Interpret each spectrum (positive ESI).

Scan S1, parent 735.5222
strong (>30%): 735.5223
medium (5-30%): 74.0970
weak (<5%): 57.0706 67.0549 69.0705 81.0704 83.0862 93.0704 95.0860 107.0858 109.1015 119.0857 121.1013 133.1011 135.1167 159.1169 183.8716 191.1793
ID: Likely formula C37H76O12 ([M+Na]+, ion C37H76NaO12+). Another ion of the same compound would help confirm this. It comes off at 9.8 min.
Fragment ions: 57.0706 C4H9+ | 67.0549 C5H7+ | 69.0705 C5H9+ | 81.0704 C6H9+ | 83.0862 C6H11+ | 93.0704 C7H9+ | 95.0860 C7H11+ | 107.0858 C8H11+ | 109.1015 C8H13+ | 119.0857 C9H11+ | 191.1793 C14H23+ | 735.5223 C37H76NaO12+ precursor

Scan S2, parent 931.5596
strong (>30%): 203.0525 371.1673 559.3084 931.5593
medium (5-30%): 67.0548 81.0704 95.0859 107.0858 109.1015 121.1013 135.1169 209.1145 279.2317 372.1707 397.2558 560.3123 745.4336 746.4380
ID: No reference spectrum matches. No formula scored well. Small ions: 109.1015 C8H13+, 107.0858 C8H11+, 95.0859 C7H11+, 81.0704 C6H9+. It comes off at 9.9 min.

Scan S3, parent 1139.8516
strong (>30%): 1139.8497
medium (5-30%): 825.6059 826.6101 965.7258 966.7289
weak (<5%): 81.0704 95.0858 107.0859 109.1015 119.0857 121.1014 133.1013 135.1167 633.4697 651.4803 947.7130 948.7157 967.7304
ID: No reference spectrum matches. No formula scored well. Small ions: 119.0857 C9H11+, 109.1015 C8H13+, 107.0859 C8H11+, 95.0858 C7H11+. It comes off at 9.9 min.

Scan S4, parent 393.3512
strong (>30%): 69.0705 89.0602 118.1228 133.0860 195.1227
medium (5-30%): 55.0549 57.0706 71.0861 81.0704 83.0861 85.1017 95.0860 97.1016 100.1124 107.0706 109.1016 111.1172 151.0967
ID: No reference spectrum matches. No formula scored well. Small ions: 151.0967 C6H15O4+, 118.1228 C6H16NO+, 111.1172 C8H15+, 109.1016 C8H13+, 107.0706 C4H11O3+, 100.1124 C6H14N+, 97.1016 C7H13+, 95.0860 C7H11+, 89.0602 C4H9O2+, 85.1017 C6H13+, 83.0861 C6H11+. Often a marker: 89.0602 (polyethylene glycol unit); isomers are possible. It comes off at 9.9 min.

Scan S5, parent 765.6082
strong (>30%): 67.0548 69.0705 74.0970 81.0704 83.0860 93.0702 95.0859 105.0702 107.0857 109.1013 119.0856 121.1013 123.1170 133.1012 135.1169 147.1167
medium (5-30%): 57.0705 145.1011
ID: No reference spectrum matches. No formula scored well. Small ions: 119.0856 C9H11+, 109.1013 C8H13+, 107.0857 C8H11+, 105.0702 C8H9+, 95.0859 C7H11+, 93.0702 C7H9+, 83.0860 C6H11+, 81.0704 C6H9+, 74.0970 C4H12N+. It comes off at 9.9 min.

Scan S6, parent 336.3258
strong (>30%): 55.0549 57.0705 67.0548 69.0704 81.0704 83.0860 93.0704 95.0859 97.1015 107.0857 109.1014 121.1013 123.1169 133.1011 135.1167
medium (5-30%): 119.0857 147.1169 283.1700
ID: A weak lead: FA 22:2 amide, C22H41NO, [M+H]+. It comes off at 9.9 min.
Fragment ions: 55.0549 C4H7+ | 57.0705 C4H9+ | 67.0548 C5H7+ | 69.0704 C5H9+ | 81.0704 C6H9+ | 83.0860 C6H11+ | 93.0704 C7H9+ | 95.0859 C7H11+ | 97.1015 C7H13+ | 107.0857 C8H11+ | 109.1014 C8H13+ | 119.0857 C9H11+

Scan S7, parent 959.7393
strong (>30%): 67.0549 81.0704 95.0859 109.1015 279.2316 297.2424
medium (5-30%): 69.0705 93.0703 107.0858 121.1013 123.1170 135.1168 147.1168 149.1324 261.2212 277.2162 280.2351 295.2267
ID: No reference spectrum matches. No formula scored well. Small ions: 149.1324 C11H17+, 109.1015 C8H13+, 107.0858 C8H11+, 95.0859 C7H11+, 93.0703 C7H9+, 81.0704 C6H9+. It comes off at 9.8 min.

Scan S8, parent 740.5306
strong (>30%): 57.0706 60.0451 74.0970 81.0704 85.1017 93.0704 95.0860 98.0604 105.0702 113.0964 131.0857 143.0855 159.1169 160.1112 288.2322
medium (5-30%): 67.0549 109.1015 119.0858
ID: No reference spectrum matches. Tentative formulas, best first: C41H74NO10+, score 0.66. Top candidate: [M+H]+ of C41H73NO10. Assuming C41H74NO10+: fragments: 288.2322 C19H30NO+, 160.1112 C11H14N+, 143.0855 C11H11+, 119.0858 C9H11+, 113.0964 C7H13O+, 109.1015 C8H13+, 105.0702 C8H9+, 98.0604 C5H8NO+, 95.0860 C7H11+, 93.0704 C7H9+, 85.1017 C6H13+, 81.0704 C6H9+, 74.0970 C4H12N+, 67.0549 C5H7+, 60.0451 C2H6NO+, 57.0706 C4H9+. It comes off at 9.8 min.

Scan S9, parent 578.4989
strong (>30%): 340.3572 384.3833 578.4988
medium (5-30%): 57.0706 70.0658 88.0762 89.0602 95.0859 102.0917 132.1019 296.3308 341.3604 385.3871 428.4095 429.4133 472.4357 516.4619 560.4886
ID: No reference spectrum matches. Tentative formulas, best first: C32H68NO7+, score 0.90. Top candidate: [M+H]+ of C32H67NO7. Assuming C32H68NO7+: fragment formulas: 560.4886 C32H66NO6+, 516.4619 C30H62NO5+, 472.4357 C28H58NO4+, 428.4095 C26H54NO3+, 384.3833 C24H50NO2+, 340.3572 C22H46NO+, 296.3308 C20H42N+, 132.1019 C6H14NO2+, 102.0917 C5H12NO+, 95.0859 C7H11+, 88.0762 C4H10NO+, 70.0658 C4H8N+, 57.0706 C4H9+. Mass differences fit H2O to 560.4886. It comes off at 9.7 min.

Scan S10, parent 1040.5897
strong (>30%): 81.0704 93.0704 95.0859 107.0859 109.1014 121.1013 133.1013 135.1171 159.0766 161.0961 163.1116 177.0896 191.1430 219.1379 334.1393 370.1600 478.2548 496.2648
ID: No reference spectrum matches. No formula scored well. Small ions: 163.1116 C11H15O+, 159.0766 C6H11N2O3+, 109.1014 C8H13+, 107.0859 C8H11+, 95.0859 C7H11+, 93.0704 C7H9+. It comes off at 9.9 min.

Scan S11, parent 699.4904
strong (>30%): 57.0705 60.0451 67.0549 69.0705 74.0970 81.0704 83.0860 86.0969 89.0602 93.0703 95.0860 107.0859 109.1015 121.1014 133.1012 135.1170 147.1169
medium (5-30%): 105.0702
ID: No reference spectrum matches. No formula scored well. Small ions: 109.1015 C8H13+, 107.0859 C8H11+, 105.0702 C8H9+, 95.0860 C7H11+, 93.0703 C7H9+, 89.0602 C4H9O2+, 86.0969 C5H12N+, 83.0860 C6H11+, 81.0704 C6H9+. Often a marker: 89.0602 (polyethylene glycol unit), 86.0969 (leucine or isoleucine immonium); isomers are possible. It comes off at 9.8 min.

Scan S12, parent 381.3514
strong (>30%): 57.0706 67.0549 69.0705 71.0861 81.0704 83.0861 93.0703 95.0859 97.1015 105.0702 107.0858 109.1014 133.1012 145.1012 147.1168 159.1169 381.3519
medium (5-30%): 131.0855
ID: Likely formula C28H48O2 ([M+H-2H2O]+, ion C28H45+). It comes off at 9.8 min.
Chance of each structure for C28H48O2 [M+H-2H2O]+: CC(C)C(C)CCC(C)C1CCC2C3C(O)C=C4CC(O)CCC4(C)C3CCC12C 10% | other 90%
Fragment ions: 57.0706 C4H9+ | 67.0549 C5H7+ | 69.0705 C5H9+ | 71.0861 C5H11+ | 81.0704 C6H9+ | 83.0861 C6H11+ | 93.0703 C7H9+ | 95.0859 C7H11+ | 97.1015 C7H13+ | 105.0702 C8H9+ | 107.0858 C8H11+ | 109.1014 C8H13+ | 381.3519 C28H45+ precursor

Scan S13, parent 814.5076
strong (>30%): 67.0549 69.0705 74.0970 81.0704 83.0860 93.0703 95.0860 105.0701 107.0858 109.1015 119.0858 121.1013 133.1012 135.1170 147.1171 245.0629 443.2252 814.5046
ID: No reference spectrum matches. No formula scored well. Small ions: 119.0858 C9H11+, 109.1015 C8H13+, 107.0858 C8H11+, 105.0701 C8H9+, 95.0860 C7H11+, 93.0703 C7H9+, 83.0860 C6H11+, 81.0704 C6H9+. It comes off at 9.8 min.

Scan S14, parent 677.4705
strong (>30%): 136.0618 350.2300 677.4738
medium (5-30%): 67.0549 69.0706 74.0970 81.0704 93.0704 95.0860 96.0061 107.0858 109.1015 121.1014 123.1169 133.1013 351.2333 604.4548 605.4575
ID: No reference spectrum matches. No formula scored well. Small ions: 136.0618 C5H6N5+, 109.1015 C8H13+, 107.0858 C8H11+, 95.0860 C7H11+, 93.0704 C7H9+, 81.0704 C6H9+. Often a marker: 136.0618 (protonated adenine); isomers are possible. It comes off at 9.7 min.

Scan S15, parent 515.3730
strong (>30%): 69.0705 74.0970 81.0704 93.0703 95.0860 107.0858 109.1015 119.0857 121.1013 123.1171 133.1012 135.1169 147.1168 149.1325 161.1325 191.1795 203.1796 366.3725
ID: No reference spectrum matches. No formula scored well. Small ions: 161.1325 C12H17+, 149.1325 C11H17+, 119.0857 C9H11+, 109.1015 C8H13+, 107.0858 C8H11+, 95.0860 C7H11+, 93.0703 C7H9+, 81.0704 C6H9+. It comes off at 9.9 min.

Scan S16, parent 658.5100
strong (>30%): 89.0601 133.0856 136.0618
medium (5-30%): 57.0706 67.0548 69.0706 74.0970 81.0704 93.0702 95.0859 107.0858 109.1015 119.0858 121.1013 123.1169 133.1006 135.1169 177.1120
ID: Best ion formula, uncertain: C33H72NO11+. A better scan would help confirm this. It comes off at 9.8 min.
Fragment ions: 57.0706 C4H9+ | 67.0548 C5H7+ | 69.0706 C5H9+ | 81.0704 C6H9+ | 89.0601 C4H9O2+ | 93.0702 C7H9+ | 95.0859 C7H11+ | 107.0858 C8H11+ | 109.1015 C8H13+ | 119.0858 C9H11+ | 177.1120 C8H17O4+

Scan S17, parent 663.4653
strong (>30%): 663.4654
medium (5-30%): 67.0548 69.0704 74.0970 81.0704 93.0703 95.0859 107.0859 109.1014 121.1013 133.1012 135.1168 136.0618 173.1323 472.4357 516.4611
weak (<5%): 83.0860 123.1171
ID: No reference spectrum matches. No formula scored well. Small ions: 173.1323 C13H17+, 136.0618 C5H6N5+, 109.1014 C8H13+, 107.0859 C8H11+, 95.0859 C7H11+, 93.0703 C7H9+, 83.0860 C6H11+, 81.0704 C6H9+. Often a marker: 136.0618 (protonated adenine); isomers are possible. It comes off at 9.7 min.

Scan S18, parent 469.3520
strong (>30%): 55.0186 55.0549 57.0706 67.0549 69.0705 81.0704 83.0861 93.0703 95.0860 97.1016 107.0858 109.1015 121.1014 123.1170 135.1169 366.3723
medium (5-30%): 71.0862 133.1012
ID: Best ion formula, uncertain: C27H49O6+. It comes off at 9.9 min.
Fragment ions: 55.0186 C3H3O+ | 55.0549 C4H7+ | 57.0706 C4H9+ | 67.0549 C5H7+ | 69.0705 C5H9+ | 71.0862 C5H11+ | 81.0704 C6H9+ | 83.0861 C6H11+ | 93.0703 C7H9+ | 95.0860 C7H11+ | 97.1016 C7H13+ | 107.0858 C8H11+ | 109.1015 C8H13+

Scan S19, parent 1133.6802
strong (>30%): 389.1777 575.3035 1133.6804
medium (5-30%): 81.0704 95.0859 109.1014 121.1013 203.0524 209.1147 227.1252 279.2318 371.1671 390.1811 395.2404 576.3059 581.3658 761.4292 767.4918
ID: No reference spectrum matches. No formula scored well. Small ions: 109.1014 C8H13+, 95.0859 C7H11+. It comes off at 9.8 min.

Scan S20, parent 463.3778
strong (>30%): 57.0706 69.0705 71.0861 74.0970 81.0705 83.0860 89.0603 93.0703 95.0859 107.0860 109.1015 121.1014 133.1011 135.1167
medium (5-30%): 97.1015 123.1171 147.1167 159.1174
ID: Best ion formula, uncertain: C29H51O4+. It comes off at 9.9 min.
Fragment ions: 57.0706 C4H9+ | 69.0705 C5H9+ | 71.0861 C5H11+ | 81.0705 C6H9+ | 83.0860 C6H11+ | 93.0703 C7H9+ | 95.0859 C7H11+ | 97.1015 C7H13+ | 107.0860 C8H11+ | 109.1015 C8H13+

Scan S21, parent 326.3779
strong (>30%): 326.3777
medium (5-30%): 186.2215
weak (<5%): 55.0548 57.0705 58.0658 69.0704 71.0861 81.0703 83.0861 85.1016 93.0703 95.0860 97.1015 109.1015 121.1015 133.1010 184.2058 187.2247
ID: [M]+ of C22H48N; probably Didecyl-dimethylammonium, CCCCCCCCCC[N+](C)(C)CCCCCCCCCC or a near isomer. It comes off at 9.9 min.
Chance of each structure for C22H48N [M]+: Didecyl-dimethylammonium, CCCCCCCCCC[N+](C)(C)CCCCCCCCCC 89% | other 11%
Fragment ions: 55.0548 C4H7+ | 57.0705 C4H9+ | 58.0658 C3H8N+ | 69.0704 C5H9+ | 71.0861 C5H11+ | 83.0861 C6H11+ | 85.1016 C6H13+ | 97.1015 C7H13+ | 184.2058 C12H26N+ | 186.2215 C12H28N+ | 326.3777 C22H48N+ precursor

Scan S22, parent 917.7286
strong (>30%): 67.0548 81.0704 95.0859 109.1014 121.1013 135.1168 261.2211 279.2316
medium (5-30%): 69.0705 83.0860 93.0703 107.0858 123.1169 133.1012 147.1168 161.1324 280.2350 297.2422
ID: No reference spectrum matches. No formula scored well. Small ions: 161.1324 C12H17+, 109.1014 C8H13+, 107.0858 C8H11+, 95.0859 C7H11+, 93.0703 C7H9+, 83.0860 C6H11+, 81.0704 C6H9+. It comes off at 9.9 min.

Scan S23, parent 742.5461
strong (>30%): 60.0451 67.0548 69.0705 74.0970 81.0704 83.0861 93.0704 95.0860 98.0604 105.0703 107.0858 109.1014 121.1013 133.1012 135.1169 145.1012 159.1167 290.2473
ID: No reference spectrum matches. No formula scored well. Small ions: 109.1014 C8H13+, 107.0858 C8H11+, 105.0703 C8H9+, 98.0604 C5H8NO+, 95.0860 C7H11+, 93.0704 C7H9+, 83.0861 C6H11+, 81.0704 C6H9+. It comes off at 9.7 min.

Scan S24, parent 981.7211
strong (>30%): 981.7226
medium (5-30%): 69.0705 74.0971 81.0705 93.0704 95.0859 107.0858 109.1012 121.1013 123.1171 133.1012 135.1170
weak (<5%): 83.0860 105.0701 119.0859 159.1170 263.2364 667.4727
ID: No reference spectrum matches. No formula scored well. Small ions: 119.0859 C9H11+, 109.1012 C8H13+, 107.0858 C8H11+, 105.0701 C8H9+, 95.0859 C7H11+, 93.0704 C7H9+, 83.0860 C6H11+. It comes off at 9.8 min.

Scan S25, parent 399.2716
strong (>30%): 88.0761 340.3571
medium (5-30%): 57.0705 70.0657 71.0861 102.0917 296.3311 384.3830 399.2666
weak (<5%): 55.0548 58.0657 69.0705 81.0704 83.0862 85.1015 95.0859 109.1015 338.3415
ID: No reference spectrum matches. No formula scored well. Small ions: 102.0917 C5H12NO+, 88.0761 C4H10NO+. It comes off at 9.7 min.

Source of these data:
Source given for the study: environmental samples
Mass spectrometer: Q Exactive HF
Preparation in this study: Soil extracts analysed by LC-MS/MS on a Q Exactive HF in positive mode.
Setting: forest
Material: forest soil
Method: positive mode LC-MS/MS, Q Exactive HF
Title: Tuebingen Forest Soil Meta-Metabolome
Keywords: Soil, Meta-Metabolome
MassIVE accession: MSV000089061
